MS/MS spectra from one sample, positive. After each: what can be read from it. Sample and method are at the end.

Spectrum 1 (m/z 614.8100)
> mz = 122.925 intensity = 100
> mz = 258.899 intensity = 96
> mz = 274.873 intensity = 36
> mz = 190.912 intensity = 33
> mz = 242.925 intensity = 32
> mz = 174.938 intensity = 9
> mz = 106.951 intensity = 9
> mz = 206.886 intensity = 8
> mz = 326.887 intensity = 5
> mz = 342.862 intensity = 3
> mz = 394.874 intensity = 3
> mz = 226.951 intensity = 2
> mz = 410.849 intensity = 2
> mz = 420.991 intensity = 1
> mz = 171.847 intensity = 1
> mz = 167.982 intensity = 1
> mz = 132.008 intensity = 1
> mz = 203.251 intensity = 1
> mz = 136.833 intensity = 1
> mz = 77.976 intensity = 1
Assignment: Likely inorganic or metal-containing ion. RT 108 s.

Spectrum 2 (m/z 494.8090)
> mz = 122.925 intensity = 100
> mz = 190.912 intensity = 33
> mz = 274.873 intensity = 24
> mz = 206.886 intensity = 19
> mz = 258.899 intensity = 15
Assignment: Likely inorganic or metal-containing ion. RT 108 s.

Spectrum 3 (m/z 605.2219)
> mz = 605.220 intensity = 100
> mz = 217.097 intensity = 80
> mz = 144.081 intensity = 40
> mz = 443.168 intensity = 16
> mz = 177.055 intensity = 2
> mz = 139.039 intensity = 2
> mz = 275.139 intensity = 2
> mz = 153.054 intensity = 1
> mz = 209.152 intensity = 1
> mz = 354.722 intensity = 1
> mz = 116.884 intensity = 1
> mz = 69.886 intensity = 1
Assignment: Mass differences fit C6H10O5 to 443.168. Ion formula probably C28H38NaO13+. A better scan would help confirm this. RT 231 s.

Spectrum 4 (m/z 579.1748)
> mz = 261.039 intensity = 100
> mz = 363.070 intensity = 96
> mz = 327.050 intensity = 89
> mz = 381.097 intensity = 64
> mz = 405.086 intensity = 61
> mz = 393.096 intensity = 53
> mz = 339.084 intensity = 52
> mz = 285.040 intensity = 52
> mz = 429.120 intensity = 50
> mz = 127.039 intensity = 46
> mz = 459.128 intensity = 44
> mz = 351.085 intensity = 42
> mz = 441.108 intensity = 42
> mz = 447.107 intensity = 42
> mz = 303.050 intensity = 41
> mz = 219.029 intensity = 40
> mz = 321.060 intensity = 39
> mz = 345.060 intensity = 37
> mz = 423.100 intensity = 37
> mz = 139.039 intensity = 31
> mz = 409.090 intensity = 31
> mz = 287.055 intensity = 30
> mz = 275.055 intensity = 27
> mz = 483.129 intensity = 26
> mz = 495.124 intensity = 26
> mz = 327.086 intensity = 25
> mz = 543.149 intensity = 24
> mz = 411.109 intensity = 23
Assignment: Ion formula probably C27H31O14+. RT 218 s.

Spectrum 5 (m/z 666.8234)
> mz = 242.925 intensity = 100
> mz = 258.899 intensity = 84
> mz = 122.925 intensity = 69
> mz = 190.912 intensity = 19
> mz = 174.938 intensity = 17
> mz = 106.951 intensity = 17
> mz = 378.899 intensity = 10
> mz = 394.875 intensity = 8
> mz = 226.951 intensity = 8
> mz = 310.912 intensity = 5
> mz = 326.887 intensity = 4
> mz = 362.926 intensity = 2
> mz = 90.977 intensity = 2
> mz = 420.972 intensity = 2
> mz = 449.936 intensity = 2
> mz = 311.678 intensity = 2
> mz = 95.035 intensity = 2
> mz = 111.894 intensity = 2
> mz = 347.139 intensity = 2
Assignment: Likely inorganic or metal-containing ion. RT 108 s.

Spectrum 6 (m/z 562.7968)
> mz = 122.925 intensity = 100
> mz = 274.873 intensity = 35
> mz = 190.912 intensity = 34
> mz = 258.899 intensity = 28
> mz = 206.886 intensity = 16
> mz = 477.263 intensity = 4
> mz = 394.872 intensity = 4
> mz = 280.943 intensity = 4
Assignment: Likely inorganic or metal-containing ion. RT 109 s.

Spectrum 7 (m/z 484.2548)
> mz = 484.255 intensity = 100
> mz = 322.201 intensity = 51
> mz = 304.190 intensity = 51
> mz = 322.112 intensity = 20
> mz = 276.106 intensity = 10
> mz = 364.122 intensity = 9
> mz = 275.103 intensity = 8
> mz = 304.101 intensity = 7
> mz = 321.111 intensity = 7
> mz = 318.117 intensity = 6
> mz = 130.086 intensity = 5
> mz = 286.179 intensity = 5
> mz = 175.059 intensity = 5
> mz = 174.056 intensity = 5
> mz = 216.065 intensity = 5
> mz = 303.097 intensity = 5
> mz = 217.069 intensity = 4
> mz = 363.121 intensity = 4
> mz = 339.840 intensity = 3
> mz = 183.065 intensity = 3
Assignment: Mass differences fit C6H10O5 to 322.201, C6H12O6 to 304.190. Ion C24H38NO9+, likely [M+H]+ of C24H37NO9; structure open. A better scan would help confirm this. RT 116 s.

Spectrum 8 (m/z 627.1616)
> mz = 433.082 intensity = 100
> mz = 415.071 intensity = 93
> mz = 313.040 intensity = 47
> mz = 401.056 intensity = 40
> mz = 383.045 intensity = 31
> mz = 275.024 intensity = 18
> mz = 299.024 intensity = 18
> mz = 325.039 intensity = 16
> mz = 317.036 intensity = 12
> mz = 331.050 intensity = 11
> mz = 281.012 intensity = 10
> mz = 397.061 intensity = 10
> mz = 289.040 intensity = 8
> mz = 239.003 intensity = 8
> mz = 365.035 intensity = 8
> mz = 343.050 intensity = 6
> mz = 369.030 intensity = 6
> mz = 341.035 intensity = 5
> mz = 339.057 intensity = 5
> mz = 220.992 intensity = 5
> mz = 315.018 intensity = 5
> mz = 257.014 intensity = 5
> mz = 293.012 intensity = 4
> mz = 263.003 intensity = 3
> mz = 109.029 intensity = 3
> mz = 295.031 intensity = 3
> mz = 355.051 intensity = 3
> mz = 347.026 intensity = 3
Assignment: Formula candidates: C24H35O17S+ 0.26. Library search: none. RT 111 s.

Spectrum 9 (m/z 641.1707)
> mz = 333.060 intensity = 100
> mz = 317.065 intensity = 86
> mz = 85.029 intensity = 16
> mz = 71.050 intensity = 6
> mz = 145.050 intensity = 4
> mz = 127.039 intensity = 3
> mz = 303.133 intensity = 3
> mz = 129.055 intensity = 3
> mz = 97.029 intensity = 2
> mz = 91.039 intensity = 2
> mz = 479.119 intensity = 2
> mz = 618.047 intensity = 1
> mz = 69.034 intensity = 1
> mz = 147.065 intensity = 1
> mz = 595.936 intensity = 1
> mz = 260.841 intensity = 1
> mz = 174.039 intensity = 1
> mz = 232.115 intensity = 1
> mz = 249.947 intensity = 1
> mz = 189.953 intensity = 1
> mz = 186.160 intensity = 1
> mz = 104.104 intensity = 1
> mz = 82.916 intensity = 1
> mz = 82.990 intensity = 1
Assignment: Mass differences fit C12H20O10 to 317.065. [M+H]+ of C28H32O17; probably RH-Mpap, COc1cc(O)c2c(=O)c(OC3OC(CO)C(O)C(O)C3OC3OC(CO)C(O)C(O)C3O)c(-c3ccc(O)c(O)c3)oc2c1 or a near isomer. RT 248 s.

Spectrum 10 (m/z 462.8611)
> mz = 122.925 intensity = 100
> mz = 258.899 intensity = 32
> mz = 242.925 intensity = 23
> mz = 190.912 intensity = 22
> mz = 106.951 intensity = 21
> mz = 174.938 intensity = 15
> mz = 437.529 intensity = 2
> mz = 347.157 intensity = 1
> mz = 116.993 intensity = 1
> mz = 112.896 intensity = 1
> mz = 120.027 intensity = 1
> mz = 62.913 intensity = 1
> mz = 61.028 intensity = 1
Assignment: Likely inorganic or metal-containing ion. RT 108 s.

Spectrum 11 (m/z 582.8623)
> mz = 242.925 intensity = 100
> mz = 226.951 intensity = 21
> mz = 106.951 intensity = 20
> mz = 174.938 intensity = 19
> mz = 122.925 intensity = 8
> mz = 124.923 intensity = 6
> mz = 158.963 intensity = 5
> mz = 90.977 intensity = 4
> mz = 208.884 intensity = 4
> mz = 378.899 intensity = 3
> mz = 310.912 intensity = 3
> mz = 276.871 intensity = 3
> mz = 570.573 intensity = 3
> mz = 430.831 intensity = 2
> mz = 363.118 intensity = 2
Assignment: Likely inorganic or metal-containing ion. RT 108 s.

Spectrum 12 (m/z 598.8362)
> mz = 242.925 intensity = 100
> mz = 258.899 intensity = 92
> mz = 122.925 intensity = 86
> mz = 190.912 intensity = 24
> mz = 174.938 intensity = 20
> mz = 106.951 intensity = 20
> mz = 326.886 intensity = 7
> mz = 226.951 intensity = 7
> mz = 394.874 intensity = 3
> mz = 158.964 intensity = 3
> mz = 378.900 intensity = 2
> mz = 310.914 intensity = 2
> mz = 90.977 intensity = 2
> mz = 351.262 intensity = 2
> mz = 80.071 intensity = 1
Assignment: Likely inorganic or metal-containing ion. RT 107 s.

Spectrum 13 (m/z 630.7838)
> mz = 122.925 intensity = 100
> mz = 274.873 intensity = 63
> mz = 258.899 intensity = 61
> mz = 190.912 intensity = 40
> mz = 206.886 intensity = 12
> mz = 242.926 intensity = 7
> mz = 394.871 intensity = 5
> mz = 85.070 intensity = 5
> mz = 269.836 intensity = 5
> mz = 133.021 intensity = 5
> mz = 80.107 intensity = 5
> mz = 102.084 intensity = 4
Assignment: Likely inorganic or metal-containing ion. RT 109 s.

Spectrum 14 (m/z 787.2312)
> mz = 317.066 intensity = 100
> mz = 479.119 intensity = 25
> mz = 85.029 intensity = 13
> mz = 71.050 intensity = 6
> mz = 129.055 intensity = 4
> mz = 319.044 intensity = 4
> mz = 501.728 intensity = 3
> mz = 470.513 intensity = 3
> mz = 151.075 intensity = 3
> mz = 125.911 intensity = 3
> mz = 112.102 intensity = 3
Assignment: [M+H]+ of C34H42O21; a weak lead is COc1cc(-c2oc3cc(OC4OC(COC5OC(C)C(O)C(O)C5O)C(O)C(O)C4O)cc(O)c3c(=O)c2OC2OC(CO)C(O)C(O)C2O)ccc1O or something close to it. RT 224 s.
Possible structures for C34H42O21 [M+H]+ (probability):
  COc1cc(-c2oc3cc(OC4OC(CO)C(O)C(O)C4O)cc(O)c3c(=O)c2OC2OC(COC3OC(C)C(O)C(O)C3O)C(O)C(O)C2O)ccc1O: 12%
  COc1cc(-c2oc3cc(OC4OC(CO)C(O)C(O)C4O)cc(O)c3c(=O)c2OC2OC(CO)C(O)C(O)C2OC2OC(C)C(O)C(O)C2O)ccc1O: 6%
  COc1cc(-c2oc3cc(OC4OC(COC5OC(C)C(O)C(O)C5O)C(O)C(O)C4O)cc(O)c3c(=O)c2OC2OC(CO)C(O)C(O)C2O)ccc1O: 5%
  COc1ccc(-c2oc3cc(OC4OC(CO)C(O)C(O)C4O)cc(O)c3c(=O)c2OC2OC(COC3OC(C)C(O)C(O)C3O)C(O)C(O)C2O)cc1O: 5%
  other: 72%

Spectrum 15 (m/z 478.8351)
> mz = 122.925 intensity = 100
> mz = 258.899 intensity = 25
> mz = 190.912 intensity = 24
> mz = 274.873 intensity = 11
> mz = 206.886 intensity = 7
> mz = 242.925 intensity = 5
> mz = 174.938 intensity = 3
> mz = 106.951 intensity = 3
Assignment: Likely inorganic or metal-containing ion. RT 108 s.

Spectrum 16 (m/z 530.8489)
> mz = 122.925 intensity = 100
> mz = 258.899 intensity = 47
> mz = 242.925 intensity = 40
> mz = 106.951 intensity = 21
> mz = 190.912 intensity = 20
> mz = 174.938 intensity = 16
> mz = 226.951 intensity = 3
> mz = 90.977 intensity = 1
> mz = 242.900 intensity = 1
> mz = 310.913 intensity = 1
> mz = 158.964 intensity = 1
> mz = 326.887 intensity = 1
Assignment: Likely inorganic or metal-containing ion. RT 107 s.

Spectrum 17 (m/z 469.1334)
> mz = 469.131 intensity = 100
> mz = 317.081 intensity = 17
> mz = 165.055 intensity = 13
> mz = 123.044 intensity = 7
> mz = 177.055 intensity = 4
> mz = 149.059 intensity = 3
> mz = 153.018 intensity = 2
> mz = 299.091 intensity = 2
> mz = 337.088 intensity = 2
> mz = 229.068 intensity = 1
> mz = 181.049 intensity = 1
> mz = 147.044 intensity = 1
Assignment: Ion formula probably C19H26NaO12+. A better scan would help confirm this. RT 234 s.
Possible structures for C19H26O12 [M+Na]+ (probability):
  COC(=O)c1ccc(OC2OC(CO)C(O)C(O)C2OC2OCC(O)(CO)C2O)cc1: 10%
  Gaultherin, COC(=O)c1ccccc1OC1OC(COC2OCC(O)C(O)C2O)C(O)C(O)C1O: 4%
  Bungeiside D, CC(=O)c1ccc(OC2OC(COC3OCC(O)C(O)C3O)C(O)C(O)C2O)cc1O: 3%
  Cinnacasolide A, COC(=O)c1cccc(OC2OC(COC3OCC(O)(CO)C3O)C(O)C(O)C2O)c1: 3%
  other: 80%

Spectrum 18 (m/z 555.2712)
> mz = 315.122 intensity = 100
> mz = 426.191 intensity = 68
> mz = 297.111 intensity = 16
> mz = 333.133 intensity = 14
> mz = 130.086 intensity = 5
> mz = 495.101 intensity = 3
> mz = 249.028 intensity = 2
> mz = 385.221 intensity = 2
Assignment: Formula candidates: C30H39N2O8+ 0.11. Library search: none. RT 114 s.

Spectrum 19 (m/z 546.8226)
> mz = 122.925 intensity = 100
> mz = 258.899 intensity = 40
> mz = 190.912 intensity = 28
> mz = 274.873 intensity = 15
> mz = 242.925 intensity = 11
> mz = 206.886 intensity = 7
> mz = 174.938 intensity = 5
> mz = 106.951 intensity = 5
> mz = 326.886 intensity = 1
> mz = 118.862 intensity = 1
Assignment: Likely inorganic or metal-containing ion. RT 108 s.

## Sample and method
Organism: Neptunia lutea
Instrument: Orbitrap Fusion
Setting: botanical garden, adult live plants
Study: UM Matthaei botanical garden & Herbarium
Tags: Plant peptides
Accession: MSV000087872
